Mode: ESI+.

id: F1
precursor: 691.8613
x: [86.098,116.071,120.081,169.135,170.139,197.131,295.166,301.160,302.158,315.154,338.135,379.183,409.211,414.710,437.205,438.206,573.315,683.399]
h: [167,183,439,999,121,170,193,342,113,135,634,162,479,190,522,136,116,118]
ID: Low-mass fragments fit 169.135 C9H17N2O+, 120.081 C8H10N+, 116.071 C5H10NO2+. Formula: undetermined. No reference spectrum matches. Eluted at 4.6 min.

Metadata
Source given for the study: food metagenome
MS platform: maXis
Preparation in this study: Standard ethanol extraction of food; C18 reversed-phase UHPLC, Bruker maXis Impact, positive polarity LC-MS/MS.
Extract: ethanol
Food item: butter
Material: food
Method: C18 RP-UHPLC, positive polarity, maXis Impact
Data set: GFOP - Food - Plate9 complex
Keywords: Global FoodOmics, GFOP, food, complex, metabolome, microbiome
